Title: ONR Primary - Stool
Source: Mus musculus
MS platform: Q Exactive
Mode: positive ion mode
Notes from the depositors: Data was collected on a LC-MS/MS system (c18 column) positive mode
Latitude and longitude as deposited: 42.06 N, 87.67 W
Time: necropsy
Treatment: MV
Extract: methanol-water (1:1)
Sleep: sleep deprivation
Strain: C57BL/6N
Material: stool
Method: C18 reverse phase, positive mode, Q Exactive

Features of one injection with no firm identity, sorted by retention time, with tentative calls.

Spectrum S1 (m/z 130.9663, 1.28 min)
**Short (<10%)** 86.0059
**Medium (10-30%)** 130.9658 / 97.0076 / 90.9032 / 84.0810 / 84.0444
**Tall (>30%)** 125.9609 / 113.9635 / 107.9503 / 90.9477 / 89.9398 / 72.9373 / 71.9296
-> Likely inorganic or metal-containing ion.

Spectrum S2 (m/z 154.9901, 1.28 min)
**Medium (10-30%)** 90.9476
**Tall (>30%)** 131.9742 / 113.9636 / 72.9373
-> Likely inorganic or metal-containing ion.

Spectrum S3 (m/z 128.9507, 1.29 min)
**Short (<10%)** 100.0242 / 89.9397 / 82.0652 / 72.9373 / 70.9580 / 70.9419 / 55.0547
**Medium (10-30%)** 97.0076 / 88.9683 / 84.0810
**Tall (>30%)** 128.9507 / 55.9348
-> Likely inorganic or metal-containing ion.

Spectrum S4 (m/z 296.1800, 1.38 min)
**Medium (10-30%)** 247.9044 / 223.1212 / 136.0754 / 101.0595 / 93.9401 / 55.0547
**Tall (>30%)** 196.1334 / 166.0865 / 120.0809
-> Fragments with one fitting formula: 120.0809 C8H10N+, 55.0547 C4H7+.

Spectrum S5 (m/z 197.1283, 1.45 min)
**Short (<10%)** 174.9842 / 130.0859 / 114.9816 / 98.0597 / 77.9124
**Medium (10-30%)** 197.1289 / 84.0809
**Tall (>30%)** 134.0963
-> [M+H]+ of C10H16N2O2, probably alpha-Amino-1H-pyrrole-1-hexanoic acid, NC(CCCCn1cccc1)C(=O)O. Likely class: Carboxylic acids and derivatives.
Assigned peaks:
- 84.0809: C5H10N+
- 98.0597: C5H8NO+
- 130.0859: C6H12NO2+ from *CCCCC(N)C(=O)O
- 134.0963: C9H12N+
- 197.1289: C10H17N2O2+ (precursor)
Candidates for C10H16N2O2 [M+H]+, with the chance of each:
- 71% alpha-Amino-1H-pyrrole-1-hexanoic acid, NC(CCCCn1cccc1)C(=O)O
- 29% something else

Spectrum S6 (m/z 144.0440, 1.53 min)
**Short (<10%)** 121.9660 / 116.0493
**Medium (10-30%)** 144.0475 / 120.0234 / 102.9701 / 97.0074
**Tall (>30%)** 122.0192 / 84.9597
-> Best ion formula, uncertain: C9H6NO+. A better scan would help confirm this. Some main peaks are unassigned, so the spectrum may be mixed.

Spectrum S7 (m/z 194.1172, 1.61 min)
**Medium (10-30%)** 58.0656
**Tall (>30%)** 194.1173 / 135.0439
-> Tentatively (4-carboxyphenyl)methyl-trimethylazanium, C[N+](C)(C)Cc1ccc(C(=O)O)cc1 or a related isomer (C11H16NO2, [M]+).
Assigned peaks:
- 58.0656: C3H8N+
- 135.0439: C8H7O2+
- 194.1173: C11H16NO2+ (precursor)
Candidates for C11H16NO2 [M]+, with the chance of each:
- 29% (4-carboxyphenyl)methyl-trimethylazanium, C[N+](C)(C)Cc1ccc(C(=O)O)cc1
- 3% (3-carboxyphenyl)methyl-trimethylazanium, C[N+](C)(C)Cc1cccc(C(=O)O)c1
- 68% something else

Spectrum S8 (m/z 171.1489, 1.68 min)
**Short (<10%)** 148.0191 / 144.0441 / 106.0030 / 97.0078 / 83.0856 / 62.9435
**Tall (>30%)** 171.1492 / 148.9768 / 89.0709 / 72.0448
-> Ion C9H19N2O+, likely [M+H]+ of C9H18N2O; structure open.
Assigned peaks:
- 72.0448: C3H6NO+
- 83.0856: C6H11+
- 89.0709: C3H9N2O+
- 171.1492: C9H19N2O+ (precursor)
Candidates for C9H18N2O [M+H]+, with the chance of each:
- 14% 3-Cyclohexyl-1,1-dimethylurea, CN(C)C(=O)NC1CCCCC1
- 86% something else

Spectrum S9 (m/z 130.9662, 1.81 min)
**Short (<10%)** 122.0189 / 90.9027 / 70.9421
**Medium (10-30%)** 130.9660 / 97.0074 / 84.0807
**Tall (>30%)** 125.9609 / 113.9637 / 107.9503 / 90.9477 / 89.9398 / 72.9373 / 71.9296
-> Likely inorganic or metal-containing ion.

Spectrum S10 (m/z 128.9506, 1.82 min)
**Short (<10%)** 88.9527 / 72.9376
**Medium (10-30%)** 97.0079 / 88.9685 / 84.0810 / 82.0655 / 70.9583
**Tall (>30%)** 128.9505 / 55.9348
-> Likely inorganic or metal-containing ion.

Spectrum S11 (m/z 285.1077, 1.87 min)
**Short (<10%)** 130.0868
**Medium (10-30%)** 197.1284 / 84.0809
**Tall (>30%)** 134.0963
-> Tentative formulas, best first: C12H17N2O6+ (82% of fragment height). If right, neutral C12H16N2O6, [M+H]+. If C12H17N2O6+: assigned ions: 197.1284 C10H17N2O2+, 134.0963 C9H12N+, 130.0868 C6H12NO2+, 84.0809 C5H10N+.

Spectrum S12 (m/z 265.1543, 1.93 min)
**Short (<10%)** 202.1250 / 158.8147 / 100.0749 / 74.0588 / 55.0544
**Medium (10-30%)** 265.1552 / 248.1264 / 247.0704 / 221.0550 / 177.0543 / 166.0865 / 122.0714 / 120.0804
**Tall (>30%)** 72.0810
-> Tentatively Valylphenylalanine, CC(C)C(N)C(=O)NC(Cc1ccccc1)C(=O)O or a related isomer (C14H20N2O3, [M+H]+).
Assigned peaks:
- 55.0544: C4H7+
- 72.0810: C4H10N+
- 100.0749: C5H10NO+
- 120.0804: C8H10N+
- 166.0865: C9H12NO2+
- 177.0543: C10H9O3+
- 265.1552: C14H21N2O3+ (precursor)
Candidates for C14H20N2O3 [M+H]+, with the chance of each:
- 50% Valylphenylalanine, CC(C)C(N)C(=O)NC(Cc1ccccc1)C(=O)O
- 50% something else

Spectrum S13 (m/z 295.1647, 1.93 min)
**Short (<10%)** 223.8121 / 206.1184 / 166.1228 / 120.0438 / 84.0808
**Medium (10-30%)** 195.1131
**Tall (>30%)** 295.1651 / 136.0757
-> Ion C15H23N2O4+, likely [M+H]+ of C15H22N2O4; structure open.
Assigned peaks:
- 84.0808: C5H10N+
- 120.0438: C7H6NO+
- 136.0757: C8H10NO+
- 166.1228: C10H16NO+
- 195.1131: C10H15N2O2+
- 206.1184: C12H16NO2+
- 295.1651: C15H23N2O4+ (precursor)
Candidates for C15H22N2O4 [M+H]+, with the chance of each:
- 12% 2-(6-aminohexanoylamino)-3-(4-hydroxyphenyl)propanoic acid, NCCCCCC(=O)NC(Cc1ccc(O)cc1)C(=O)O
- 88% something else

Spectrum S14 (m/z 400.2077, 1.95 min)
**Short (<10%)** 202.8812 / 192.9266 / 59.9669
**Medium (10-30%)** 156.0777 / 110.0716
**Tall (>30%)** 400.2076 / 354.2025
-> Ion C18H30N3O7+, likely [M+H]+ of C18H29N3O7; structure open. A better scan would help confirm this.
Assigned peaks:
- 110.0716: C5H8N3+
- 354.2025: C17H28N3O5+
- 400.2076: C18H30N3O7+ (precursor)
Candidates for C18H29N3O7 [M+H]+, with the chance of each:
- 9% O=C(CCCCCCCC(=O)OCC(O)CO)NC(Cc1cnc[nH]1)C(=O)O (in silico)
- 3% CCC(CO)(CO)COC(=O)CCCCC(=O)NC(Cc1cnc[nH]1)C(=O)O (in silico)
- 88% something else

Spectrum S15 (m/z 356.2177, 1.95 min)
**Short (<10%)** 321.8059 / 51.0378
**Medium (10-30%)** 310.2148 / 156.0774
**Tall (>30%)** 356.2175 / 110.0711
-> The ion is C17H30N3O5+. Likely class: Carboxylic acids and derivatives. A better scan would help confirm this.
Assigned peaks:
- 110.0711: C5H8N3+
- 156.0774: C6H10N3O2+
- 356.2175: C17H30N3O5+ (precursor)

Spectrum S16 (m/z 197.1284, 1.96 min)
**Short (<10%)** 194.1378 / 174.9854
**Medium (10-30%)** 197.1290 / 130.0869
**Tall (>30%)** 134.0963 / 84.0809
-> [M+H]+ of C10H16N2O2, probably alpha-Amino-1H-pyrrole-1-hexanoic acid, NC(CCCCn1cccc1)C(=O)O.
Assigned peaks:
- 84.0809: C5H10N+
- 130.0869: C6H12NO2+ from *CCCCC(N)C(=O)O
- 134.0963: C9H12N+
- 197.1290: C10H17N2O2+ (precursor)
Candidates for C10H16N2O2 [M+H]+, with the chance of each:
- 72% alpha-Amino-1H-pyrrole-1-hexanoic acid, NC(CCCCn1cccc1)C(=O)O
- 28% something else

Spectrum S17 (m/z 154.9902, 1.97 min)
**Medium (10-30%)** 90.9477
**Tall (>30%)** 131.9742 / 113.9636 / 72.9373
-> Likely inorganic or metal-containing ion.

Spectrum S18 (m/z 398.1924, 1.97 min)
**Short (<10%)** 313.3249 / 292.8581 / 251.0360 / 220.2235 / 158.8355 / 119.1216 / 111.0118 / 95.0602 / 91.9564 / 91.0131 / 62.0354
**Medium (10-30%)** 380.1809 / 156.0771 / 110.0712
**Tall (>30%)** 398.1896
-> Ion C18H28N3O7+, likely [M+H]+ of C18H27N3O7; structure open. A better scan would help confirm this.
Assigned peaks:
- 95.0602: C5H7N2+
- 110.0712: C5H8N3+
- 156.0771: C6H10N3O2+
- 380.1809: C18H26N3O6+
- 398.1896: C18H28N3O7+ (precursor)

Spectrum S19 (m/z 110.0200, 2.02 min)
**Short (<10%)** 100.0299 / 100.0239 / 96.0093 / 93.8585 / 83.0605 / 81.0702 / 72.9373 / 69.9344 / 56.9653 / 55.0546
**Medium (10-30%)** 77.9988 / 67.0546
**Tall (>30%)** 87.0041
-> Probably not a sample metabolite as such: magnesium adduct ion, MgC2H4N3O+. A better scan would help confirm this.
